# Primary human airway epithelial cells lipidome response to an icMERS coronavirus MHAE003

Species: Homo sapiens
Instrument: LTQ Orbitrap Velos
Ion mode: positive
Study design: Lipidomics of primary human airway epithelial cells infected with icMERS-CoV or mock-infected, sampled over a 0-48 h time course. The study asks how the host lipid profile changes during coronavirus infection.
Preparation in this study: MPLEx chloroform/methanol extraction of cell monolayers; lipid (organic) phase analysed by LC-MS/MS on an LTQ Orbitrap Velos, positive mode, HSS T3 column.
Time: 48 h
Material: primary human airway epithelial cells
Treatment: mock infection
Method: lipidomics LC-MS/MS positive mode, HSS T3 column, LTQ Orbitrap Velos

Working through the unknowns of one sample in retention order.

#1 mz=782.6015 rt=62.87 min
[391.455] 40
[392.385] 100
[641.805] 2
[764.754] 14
Tentative composition C45H85NO7P+. This scan alone may not settle the call.

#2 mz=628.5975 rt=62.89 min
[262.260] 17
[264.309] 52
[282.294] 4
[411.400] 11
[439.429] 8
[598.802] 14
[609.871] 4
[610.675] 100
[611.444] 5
Composition C42H78NO2+; not identified further. This scan alone may not settle the call. Some main peaks are unassigned, so the spectrum may be mixed.

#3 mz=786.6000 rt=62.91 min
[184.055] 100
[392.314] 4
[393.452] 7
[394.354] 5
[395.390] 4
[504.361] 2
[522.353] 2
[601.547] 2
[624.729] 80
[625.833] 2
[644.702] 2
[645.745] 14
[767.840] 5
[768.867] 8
Tentative composition C44H85NO8P+. This scan alone may not settle the call. Some main peaks are unassigned, so the spectrum may be mixed.

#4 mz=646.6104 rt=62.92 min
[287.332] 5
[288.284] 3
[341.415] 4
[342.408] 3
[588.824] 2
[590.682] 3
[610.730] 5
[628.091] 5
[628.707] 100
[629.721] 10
Tentative composition C42H80NO3+. This scan alone may not settle the call. Some main peaks are unassigned, so the spectrum may be mixed.

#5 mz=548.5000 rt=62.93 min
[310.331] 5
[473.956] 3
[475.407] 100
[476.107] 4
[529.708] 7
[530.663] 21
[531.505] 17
Tentative composition C35H66NO3+. This scan alone may not settle the call. Some main peaks are unassigned, so the spectrum may be mixed.

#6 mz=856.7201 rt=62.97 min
[113.050] 2
[146.981] 8
[149.054] 2
[184.073] 20 = C5H15NO4P+
[221.822] 3
[227.071] 3
[287.218] 2
[309.279] 3
[392.845] 2
[494.365] 2
[618.007] 2
[635.604] 3
[639.043] 2
[672.620] 12
[673.627] 100
[676.661] 9
[705.307] 2
[707.387] 2
[796.618] 3
[797.619] 40
[843.272] 3
Tentative composition C49H99N3O6P+. This ion alone may not settle the call. (p = 0.52)

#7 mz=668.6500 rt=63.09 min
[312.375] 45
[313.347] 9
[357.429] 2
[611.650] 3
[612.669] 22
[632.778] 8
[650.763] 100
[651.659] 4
Tentative composition C42H86NO4+. This scan alone may not settle the call. Some main peaks are unassigned, so the spectrum may be mixed.

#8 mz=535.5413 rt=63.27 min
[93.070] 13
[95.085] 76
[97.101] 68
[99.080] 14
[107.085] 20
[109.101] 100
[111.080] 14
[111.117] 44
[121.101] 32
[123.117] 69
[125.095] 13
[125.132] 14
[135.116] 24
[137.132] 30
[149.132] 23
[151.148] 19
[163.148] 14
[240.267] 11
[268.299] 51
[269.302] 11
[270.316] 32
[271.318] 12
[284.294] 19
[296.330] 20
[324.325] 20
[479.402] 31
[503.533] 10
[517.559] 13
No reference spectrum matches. Formula candidates: C36H71O2+ 0.30. Small ions: 163.148 C12H19+, 151.148 C11H19+, 149.132 C11H17+, 137.132 C10H17+, 135.116 C10H15+, 125.132 C9H17+, 123.117 C9H15+, 121.101 C9H13+, 111.117 C8H15+, 109.101 C8H13+, 107.085 C8H11+, 97.101 C7H13+, 95.085 C7H11+, 93.070 C7H9+.
